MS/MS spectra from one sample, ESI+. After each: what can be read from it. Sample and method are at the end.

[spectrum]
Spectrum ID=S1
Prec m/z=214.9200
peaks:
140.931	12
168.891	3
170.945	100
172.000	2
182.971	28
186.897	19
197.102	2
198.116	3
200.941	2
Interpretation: Reads as inorganic or metal-containing ion. A better scan would help confirm this. Elutes at 95 s.

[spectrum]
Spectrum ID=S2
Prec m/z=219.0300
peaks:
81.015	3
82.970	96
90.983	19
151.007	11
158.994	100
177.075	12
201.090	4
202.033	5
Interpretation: Reads as inorganic or metal-containing ion. A better scan would help confirm this. Elutes at 106 s.

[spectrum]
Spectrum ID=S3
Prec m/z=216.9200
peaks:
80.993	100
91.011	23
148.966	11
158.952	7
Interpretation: Reads as inorganic or metal-containing ion. A better scan would help confirm this. Elutes at 108 s.

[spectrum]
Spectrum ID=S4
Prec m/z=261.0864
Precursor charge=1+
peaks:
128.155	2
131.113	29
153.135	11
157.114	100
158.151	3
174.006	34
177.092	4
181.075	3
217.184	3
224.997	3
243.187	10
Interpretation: Composition C8H18N2NaO4S+; not identified further. A better scan would help confirm this. Much of the strong signal is not assigned to this ion. Elutes at 110 s.

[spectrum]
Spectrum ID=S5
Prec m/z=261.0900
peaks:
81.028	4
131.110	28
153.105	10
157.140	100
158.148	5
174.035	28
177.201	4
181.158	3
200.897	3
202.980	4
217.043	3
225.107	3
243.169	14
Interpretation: Tentative composition C8H18N2NaO4S+. A better scan would help confirm this. Much of the strong signal is not assigned to this ion. Elutes at 112 s.

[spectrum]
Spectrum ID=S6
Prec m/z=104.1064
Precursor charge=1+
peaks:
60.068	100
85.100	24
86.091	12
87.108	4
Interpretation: Tentative composition C5H14NO+. A better scan would help confirm this. Much of the strong signal is not assigned to this ion. Elutes at 112 s.

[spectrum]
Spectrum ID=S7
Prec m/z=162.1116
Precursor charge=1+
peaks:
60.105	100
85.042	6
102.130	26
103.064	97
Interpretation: Tentative composition C7H16NO3+. A better scan would help confirm this. Much of the strong signal is not assigned to this ion. Elutes at 113 s.

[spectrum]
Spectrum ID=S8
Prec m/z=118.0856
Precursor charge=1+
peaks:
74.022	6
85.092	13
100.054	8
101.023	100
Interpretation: Tentative composition C5H12NO2+. A better scan would help confirm this. Much of the strong signal is not assigned to this ion. Elutes at 114 s.

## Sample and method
Source: Homo sapiens
Mass spectrometer: LTQ Orbitrap Velos (Thermo Scientific)
Study design: Untargeted metabolomics of maternal plasma to study metabolic changes across the three trimesters of pregnancy. Runs are individual plasma samples and pooled QC injections acquired in two batches in positive mode.
Sample metadata: material: maternal plasma
Dataset: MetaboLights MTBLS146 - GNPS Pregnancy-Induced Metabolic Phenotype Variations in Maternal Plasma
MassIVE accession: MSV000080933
